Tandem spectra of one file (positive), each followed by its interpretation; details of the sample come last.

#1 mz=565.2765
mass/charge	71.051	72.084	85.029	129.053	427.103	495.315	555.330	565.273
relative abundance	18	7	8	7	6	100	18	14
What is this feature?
By mass alone: 85.029 C4H5O2+, 71.051 C4H7O+. Tentative formulas, best first: C24H47NaO11P+ (score 0.11, explains 69%). It comes off at 318 s.

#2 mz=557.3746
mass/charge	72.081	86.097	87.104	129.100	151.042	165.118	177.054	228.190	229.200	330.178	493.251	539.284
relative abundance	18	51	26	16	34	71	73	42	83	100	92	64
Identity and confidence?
By mass alone: 86.097 C5H12N+, 72.081 C4H10N+. Possible markers: 86.097 (leucine or isoleucine immonium). It comes off at 310 s.

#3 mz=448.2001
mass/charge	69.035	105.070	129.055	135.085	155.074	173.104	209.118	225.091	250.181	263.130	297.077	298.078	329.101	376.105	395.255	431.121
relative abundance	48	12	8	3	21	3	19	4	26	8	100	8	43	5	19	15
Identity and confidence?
By mass alone: 105.070 C8H9+, 69.035 C4H5O+. It comes off at 309 s.

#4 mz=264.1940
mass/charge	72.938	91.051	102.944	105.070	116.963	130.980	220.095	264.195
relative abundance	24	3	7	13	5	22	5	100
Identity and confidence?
Composition C14H27NNaO2+; not identified further. Another ion of the same compound would help confirm this. It comes off at 317 s.

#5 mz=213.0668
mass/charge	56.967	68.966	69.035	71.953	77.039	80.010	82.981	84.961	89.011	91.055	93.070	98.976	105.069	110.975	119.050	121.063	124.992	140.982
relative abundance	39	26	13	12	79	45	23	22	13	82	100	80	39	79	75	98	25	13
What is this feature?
By mass alone: 93.070 C7H9+, 91.055 C7H7+, 77.039 C6H5+, 69.035 C4H5O+. Possible markers: 91.055 (benzyl or tropylium). It comes off at 326 s.

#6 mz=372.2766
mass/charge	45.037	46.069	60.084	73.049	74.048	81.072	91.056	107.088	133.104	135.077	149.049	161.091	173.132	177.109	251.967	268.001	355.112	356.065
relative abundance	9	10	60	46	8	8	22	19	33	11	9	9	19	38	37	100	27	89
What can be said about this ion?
By mass alone: 161.091 C6H13N2O3+, 81.072 C6H9+. It comes off at 336 s.

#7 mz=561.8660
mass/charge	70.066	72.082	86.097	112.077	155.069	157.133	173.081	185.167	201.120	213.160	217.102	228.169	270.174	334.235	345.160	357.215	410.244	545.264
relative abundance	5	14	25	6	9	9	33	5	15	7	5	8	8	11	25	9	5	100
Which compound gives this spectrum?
By mass alone: 86.097 C5H12N+, 72.082 C4H10N+, 70.066 C4H8N+. Possible markers: 86.097 (leucine or isoleucine immonium). It comes off at 320 s.

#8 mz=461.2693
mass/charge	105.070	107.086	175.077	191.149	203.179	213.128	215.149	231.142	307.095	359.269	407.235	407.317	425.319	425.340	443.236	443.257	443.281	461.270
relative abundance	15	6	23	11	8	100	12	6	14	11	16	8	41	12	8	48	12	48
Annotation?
Neutral losses: H2O to 443.257. By mass alone: 107.086 C8H11+, 105.070 C8H9+. It comes off at 323 s.

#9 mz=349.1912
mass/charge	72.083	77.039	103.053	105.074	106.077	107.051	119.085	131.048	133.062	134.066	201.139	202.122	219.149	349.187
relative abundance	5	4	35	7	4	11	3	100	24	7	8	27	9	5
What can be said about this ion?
Assigned ions: 219.149 C13H19N2O+, 202.122 C13H16NO+, 131.048 C9H7O+. [M+H]+ of C22H24N2O2; best candidate, uncertain: O=C(C=Cc1ccccc1)NCCCCNC(=O)C=Cc1ccccc1. Confidence 0.61. It comes off at 316 s.
Possible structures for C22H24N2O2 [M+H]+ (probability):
O=C(C=Cc1ccccc1)NCCCCNC(=O)C=Cc1ccccc1, p=0.61
2-ethenyl-N-[4-[(2-ethenylbenzoyl)amino]butyl]benzamide, C=Cc1ccccc1C(=O)NCCCCNC(=O)c1ccccc1C=C, p=0.03
not listed, p=0.36

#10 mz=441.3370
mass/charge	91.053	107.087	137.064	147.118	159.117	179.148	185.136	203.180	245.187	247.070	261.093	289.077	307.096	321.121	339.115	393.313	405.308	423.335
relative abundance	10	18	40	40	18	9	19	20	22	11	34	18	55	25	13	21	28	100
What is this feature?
By mass alone: 147.118 C11H15+, 107.087 C8H11+. It comes off at 338 s.

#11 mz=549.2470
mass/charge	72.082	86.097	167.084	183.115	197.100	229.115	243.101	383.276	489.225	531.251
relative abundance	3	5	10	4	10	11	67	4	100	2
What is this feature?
Neutral losses: C2H4O2 to 489.225. Fragment formulas: 489.225 C30H33O6+, 383.276 C29H35+, 243.101 C15H15O3+. Ion C32H37O8+, likely [M+H]+ of C32H36O8; structure open. Class: Prenol lipids. Confidence 0.75. It comes off at 323 s.
Possible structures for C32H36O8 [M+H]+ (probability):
C=C1C(=O)OC2C1CCC(C)(O)C13C=CC(C)(C21)C1(C3)C(=O)OC2C3C(C)=CC(=O)C3=C(C)CC(OC(C)=O)C21, p=0.41
not listed, p=0.59

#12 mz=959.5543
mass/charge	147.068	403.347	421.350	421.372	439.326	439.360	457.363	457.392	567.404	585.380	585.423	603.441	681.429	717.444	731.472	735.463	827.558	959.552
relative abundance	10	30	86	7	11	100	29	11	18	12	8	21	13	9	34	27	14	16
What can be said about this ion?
Likely COC1C=C2C3CC(C)(C)CCC3(CO)C(O)CC2(C)C2(C)CCC3C(C)(C)C(OC4OC(COC5OC(CO)C(O)C(O)C5O)C(OC5OC(C)C(O)C(O)C5O)C(O)C4O)CCC3(C)C12 or a close isomer (C49H82O18, [M+H]+). Confidence 0.70. It comes off at 319 s.
Possible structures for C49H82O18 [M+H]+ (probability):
COC1C=C2C3CC(C)(C)CCC3(CO)C(O)CC2(C)C2(C)CCC3C(C)(C)C(OC4OC(COC5OC(CO)C(O)C(O)C5O)C(OC5OC(C)C(O)C(O)C5O)C(O)C4O)CCC3(C)C12, p=0.70
not listed, p=0.30

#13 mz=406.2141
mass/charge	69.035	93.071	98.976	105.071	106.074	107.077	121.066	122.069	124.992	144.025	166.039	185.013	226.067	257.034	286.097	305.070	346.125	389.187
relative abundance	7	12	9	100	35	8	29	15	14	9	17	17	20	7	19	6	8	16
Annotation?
Neutral losses: NH3 to 389.187. Ion formula probably C22H30NO6+. The selected precursor is its M+2 isotope peak. Confidence 0.72. It comes off at 330 s.

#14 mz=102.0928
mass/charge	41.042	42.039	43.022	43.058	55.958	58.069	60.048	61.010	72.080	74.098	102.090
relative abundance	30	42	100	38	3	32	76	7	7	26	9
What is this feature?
Neutral losses: CO to 74.098. By mass alone: 74.098 C4H12N+. It comes off at 336 s.

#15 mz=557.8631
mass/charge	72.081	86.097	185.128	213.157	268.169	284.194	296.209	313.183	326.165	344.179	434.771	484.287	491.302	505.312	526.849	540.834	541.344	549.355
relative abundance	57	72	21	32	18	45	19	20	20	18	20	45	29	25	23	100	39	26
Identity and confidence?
Neutral losses: NH3 to 540.834. By mass alone: 86.097 C5H12N+, 72.081 C4H10N+. Possible markers: 86.097 (leucine or isoleucine immonium). It comes off at 331 s.

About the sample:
Source given for the study: unidentified soil organisms
MS platform: TripleTOF 5600
This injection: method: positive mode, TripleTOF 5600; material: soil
Dataset: Nitrogen deposition soil samples
Keywords: untargeted soil metabolomics
MassIVE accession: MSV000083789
